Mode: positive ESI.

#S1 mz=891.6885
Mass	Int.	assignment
88.1126	1.00
89.0717	0.03
89.1156	0.12
523.4733	0.02
547.4716	0.02
575.5027	0.12	C37H67O4+
576.5005	0.23	C39H69K+•
577.5184	0.25	C37H69O4+
578.5205	0.50	C39H71K+•
592.5045	0.03
603.5361	0.16	C39H71O4+
604.5389	0.43	C39H72O4+•
618.5219	0.03
820.7358	0.02
825.6932	0.08	C53H93O6+ loss of C2H3K
832.7390	0.03
874.7620	0.11
Interpretation: Tentative composition C55H96KO6+. Another ion of the same compound would help confirm this. (p = 0.63). RT 605 s.

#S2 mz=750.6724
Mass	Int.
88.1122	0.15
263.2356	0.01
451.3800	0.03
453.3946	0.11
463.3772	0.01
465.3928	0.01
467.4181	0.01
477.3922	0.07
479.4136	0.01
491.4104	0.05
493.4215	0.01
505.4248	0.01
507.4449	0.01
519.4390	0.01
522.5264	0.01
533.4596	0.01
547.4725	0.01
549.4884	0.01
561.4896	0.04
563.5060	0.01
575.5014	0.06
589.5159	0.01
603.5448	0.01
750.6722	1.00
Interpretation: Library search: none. Formula candidates: C50H88NO3+ (93% of fragment height). Small ions: 88.1122 C5H14N+. RT 564 s.

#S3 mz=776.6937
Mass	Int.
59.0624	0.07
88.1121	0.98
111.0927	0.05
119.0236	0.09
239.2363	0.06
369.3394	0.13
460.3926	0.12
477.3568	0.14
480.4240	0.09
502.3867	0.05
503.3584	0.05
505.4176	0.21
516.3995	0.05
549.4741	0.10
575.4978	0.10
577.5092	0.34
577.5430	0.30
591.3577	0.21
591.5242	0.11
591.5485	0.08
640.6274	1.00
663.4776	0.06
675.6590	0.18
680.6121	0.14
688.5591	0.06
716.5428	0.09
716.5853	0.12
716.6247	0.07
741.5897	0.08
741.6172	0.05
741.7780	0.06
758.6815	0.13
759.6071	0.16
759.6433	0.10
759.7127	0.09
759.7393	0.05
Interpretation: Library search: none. No formula scored well. Mass differences fit H2O to 758.6815. Small ions: 88.1121 C5H14N+. RT 555 s.

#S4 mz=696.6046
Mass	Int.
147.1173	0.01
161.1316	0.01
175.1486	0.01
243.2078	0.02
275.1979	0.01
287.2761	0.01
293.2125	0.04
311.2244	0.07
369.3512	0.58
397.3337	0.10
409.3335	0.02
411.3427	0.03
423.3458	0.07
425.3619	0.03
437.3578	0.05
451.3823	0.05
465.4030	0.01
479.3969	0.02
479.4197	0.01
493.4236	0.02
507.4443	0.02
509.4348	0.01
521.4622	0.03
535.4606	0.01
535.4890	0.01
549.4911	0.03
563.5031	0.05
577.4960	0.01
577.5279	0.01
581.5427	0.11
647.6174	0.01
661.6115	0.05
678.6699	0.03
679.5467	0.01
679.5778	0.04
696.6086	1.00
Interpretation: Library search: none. Formula candidates: C44H78N3O3+ (88% of fragment height). RT 539 s.

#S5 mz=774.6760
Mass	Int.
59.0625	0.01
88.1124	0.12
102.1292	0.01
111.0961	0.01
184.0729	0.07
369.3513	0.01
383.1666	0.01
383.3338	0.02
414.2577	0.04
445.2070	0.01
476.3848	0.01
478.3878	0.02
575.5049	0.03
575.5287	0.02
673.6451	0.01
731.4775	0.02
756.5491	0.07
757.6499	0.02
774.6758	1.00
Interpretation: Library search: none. No formula scored well. Mass differences fit NH3 to 757.6499. Small ions: 88.1124 C5H14N+. RT 539 s.

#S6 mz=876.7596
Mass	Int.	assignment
261.2246	0.03
317.2426	0.01
429.3269	0.01
431.3837	0.02
549.4891	0.04	C35H65O4+
551.5053	0.01
559.4743	0.06	C36H63O4+
561.5012	0.01
563.5033	0.13	C36H67O4+
573.4796	0.02
575.4937	0.01
577.4412	0.01
577.4908	0.02
577.5218	0.07
578.5059	0.01
579.5123	0.02
585.4850	0.05
595.4719	0.01
597.6213	0.01
599.5048	0.05
603.4766	0.03
603.5214	0.04
603.5602	0.01
605.4753	0.02
617.5030	0.01
631.4921	0.01
791.6355	0.02
823.7134	0.03	C54H95O5+ loss of 2 H2O + NH3
823.7479	0.02
841.7284	0.59	C54H97O6+ loss of H2O + NH3
842.7169	0.01
858.7686	0.01
859.7029	0.02
859.7532	0.01
859.7940	0.01
876.7471	1.00
Interpretation: Tentative composition C54H102NO7+. RT 547 s.

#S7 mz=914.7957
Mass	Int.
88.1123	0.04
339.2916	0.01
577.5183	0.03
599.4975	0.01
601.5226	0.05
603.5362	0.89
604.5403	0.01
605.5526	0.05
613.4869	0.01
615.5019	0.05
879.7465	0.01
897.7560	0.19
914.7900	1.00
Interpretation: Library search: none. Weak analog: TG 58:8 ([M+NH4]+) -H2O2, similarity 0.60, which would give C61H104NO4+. No formula scored well. RT 601 s.

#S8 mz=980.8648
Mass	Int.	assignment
101.1069	0.01
102.1269	0.15
281.0453	0.01
429.1020	0.01
429.3686	0.01
573.4797	0.01
587.5240	0.01
599.5159	0.01
625.5190	0.01
927.7866	0.01
927.8367	0.01	C60H111O6+ loss of C3H3N
945.8179	0.02
963.7161	0.01
980.8679	1.00	C63H114NO6+ (precursor)
Interpretation: Tentative composition C63H114NO6+. A better scan would help confirm this. (p = 0.82). RT 606 s.

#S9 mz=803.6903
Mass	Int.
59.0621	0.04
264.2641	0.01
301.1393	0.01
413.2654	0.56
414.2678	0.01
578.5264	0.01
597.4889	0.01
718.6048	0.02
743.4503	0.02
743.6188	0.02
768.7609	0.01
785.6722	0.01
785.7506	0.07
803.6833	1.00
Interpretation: Tentative composition C49H91N2O6+. Another ion of the same compound would help confirm this. (p = 0.55). RT 563 s.

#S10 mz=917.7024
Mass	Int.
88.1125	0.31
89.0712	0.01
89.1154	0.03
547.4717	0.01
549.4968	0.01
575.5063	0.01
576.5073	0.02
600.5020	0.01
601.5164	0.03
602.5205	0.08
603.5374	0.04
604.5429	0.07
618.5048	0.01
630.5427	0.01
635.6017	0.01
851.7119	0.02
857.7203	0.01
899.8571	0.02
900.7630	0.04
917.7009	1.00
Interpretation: Ion formula C57H98KO6+; adduct and structure open. Another ion of the same compound would help confirm this. RT 606 s.

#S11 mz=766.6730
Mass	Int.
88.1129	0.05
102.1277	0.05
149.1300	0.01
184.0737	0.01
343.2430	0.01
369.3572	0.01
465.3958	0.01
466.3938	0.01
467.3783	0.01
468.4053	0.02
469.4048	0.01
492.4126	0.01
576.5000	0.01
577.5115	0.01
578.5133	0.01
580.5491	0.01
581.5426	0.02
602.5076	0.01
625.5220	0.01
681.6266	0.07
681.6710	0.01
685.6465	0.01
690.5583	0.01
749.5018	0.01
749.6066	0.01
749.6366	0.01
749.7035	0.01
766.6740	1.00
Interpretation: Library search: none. No formula scored well. Small ions: 102.1277 C6H16N+, 88.1129 C5H14N+. RT 557 s.

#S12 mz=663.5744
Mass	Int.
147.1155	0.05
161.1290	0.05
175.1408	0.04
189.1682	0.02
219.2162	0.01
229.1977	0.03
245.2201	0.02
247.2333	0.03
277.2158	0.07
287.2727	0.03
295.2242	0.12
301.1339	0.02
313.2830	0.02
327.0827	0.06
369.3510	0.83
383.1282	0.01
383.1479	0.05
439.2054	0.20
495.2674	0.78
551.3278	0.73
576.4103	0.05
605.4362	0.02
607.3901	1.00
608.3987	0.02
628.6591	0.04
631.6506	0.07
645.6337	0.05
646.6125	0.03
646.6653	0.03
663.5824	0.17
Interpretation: Ion C45H75O3+, likely [M+H]+ of C45H74O3; structure open. RT 589 s.

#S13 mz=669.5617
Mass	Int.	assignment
109.0999	0.01
121.0994	0.01
133.1015	0.01
135.1153	0.01
147.1159	0.02	C11H15+
149.1297	0.01
161.1346	0.02
163.1450	0.01
175.1453	0.02
179.1759	0.01
189.1650	0.01
193.1975	0.01
201.1631	0.01
205.1927	0.01
217.1926	0.01
229.1907	0.01
233.2272	0.01
243.2101	0.01
257.2258	0.01
259.2402	0.01
273.2561	0.01
283.2166	0.01
283.2302	0.02
287.2655	0.01
301.2171	0.06	C20H29O2+
313.2877	0.01
367.3353	0.03	C27H43+
369.3528	0.45	C27H45+
370.3419	0.01
634.6027	0.02
634.6292	0.01
651.4020	0.01
651.6662	0.01
652.6199	0.02
667.4233	0.01
669.5639	1.00	C47H73O2+ (precursor)
Interpretation: Ion C47H73O2+, likely [M+H]+ of C47H72O2; structure open. (p = 0.75). RT 542 s.
Chance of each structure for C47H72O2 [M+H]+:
CC(C=CC1=C(C)CCCC1(C)C)=CC=CC(C)=CC(=O)OC1CCC2(C)C(=CCC3C2CCC2(C)C(C(C)CCCC(C)C)CCC32)C1 (26%)
CC(C=CC1=C(C)CCCC1(C)C)=CC=CC(C)=CC(=O)OC1CCC2(C)C(=CCC3C4CC(C(C)CCCC(C)C)CC4(C)CCC32)C1 (11%)
something else (63%)

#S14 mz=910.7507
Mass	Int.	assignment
267.2038	0.02
277.2136	0.04
309.2223	0.05	C22H29O+
337.2778	0.02
547.4708	0.04
549.4856	0.40	C35H65O4+
573.4872	0.04
575.5020	0.19	C37H67O4+
577.5328	0.04
581.5249	0.02
589.4817	0.16	C37H65O5+
591.4426	0.07
591.4986	0.05	C37H67O5+
593.4688	0.05
595.4692	0.07	C39H63O4+
597.4935	0.10
599.5023	0.19	C39H67O4+
601.5157	0.18	C39H69O4+
611.4649	0.25	C39H63O5+
613.4844	0.37	C39H65O5+
615.5005	0.12	C39H67O5+
619.4836	0.06
619.5294	0.05	C39H71O5+
621.4821	0.02
623.5010	0.03
625.5028	0.03
637.4803	0.12	C41H65O5+
647.4966	0.04
831.5504	0.03
875.7098	0.95	C57H95O6+ loss of H2O + NH3
892.7248	0.03
893.7245	1.00	C57H97O7+ loss of NH3
Interpretation: Ion C57H100NO7+, likely [M+NH4]+ of C57H96O7; structure open. Likely class: Glycerolipids. (p = 0.93). RT 543 s.

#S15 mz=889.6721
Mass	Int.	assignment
88.1119	0.86
89.0722	0.04
89.1144	0.11
573.4854	0.03
574.4879	0.08
575.5063	0.31
576.5042	0.64	C39H69K+•
577.5171	0.26	C37H69O4+
578.5238	0.57
589.4862	0.03
590.4863	0.07
601.5188	0.42	C39H69O4+
602.5216	1.00	C39H70O4+•
603.5382	0.18
604.5360	0.39	C41H73K+•
616.4994	0.04
801.6938	0.03
823.6708	0.10
823.7072	0.04
871.8265	0.06
872.7443	0.37
886.8308	0.04
889.6820	0.08
Interpretation: Tentative composition C55H94KO6+. RT 593 s.

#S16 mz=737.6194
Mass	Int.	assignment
59.0626	0.08
263.2339	0.04	C13H31N2O3+
369.2387	0.04
432.2886	0.04
435.3428	0.05
436.3475	0.07
437.3625	0.47	C27H49O4+
438.3644	0.78
439.3758	0.69	C27H51O4+
440.3818	1.00
463.3802	0.44
464.3801	0.92
465.3909	0.07	C29H53O4+
466.3963	0.15
467.4089	0.05	C29H55O4+
468.4104	0.07
491.4096	0.13	C31H55O4+
492.4114	0.27
493.4281	0.04
519.4423	0.14
520.4442	0.32	C33H60O4+•
522.4662	0.11	C36H60NO+
547.4753	0.05
548.4717	0.15	C37H60N2O+•
549.4889	0.14
550.4910	0.34
575.5047	0.16
576.5082	0.77	C37H68O4+•
577.5173	0.04	C37H69O4+
578.5237	0.18
603.5361	0.07
604.5343	0.42	C41H68N2O+•
684.5632	0.04
702.5764	0.13	C47H76NO3+ loss of H2O + NH3
702.6105	0.04
720.6090	0.08
Interpretation: Tentative composition C47H81N2O4+. Another ion of the same compound would help confirm this. (p = 0.81). RT 557 s.

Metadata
Study design: Macrophages from wild type and RAGE knockout mice were left untreated or exposed to BSA control, palmitate plus oleate, or conditioned media from adipocytes treated with BSA or palmitate plus oleate. The study examines how fatty acids and genotype affect macrophage lipid levels, with 4 replicates per group.
Run type: pooled QC
Method: QTOF positive mode
Study: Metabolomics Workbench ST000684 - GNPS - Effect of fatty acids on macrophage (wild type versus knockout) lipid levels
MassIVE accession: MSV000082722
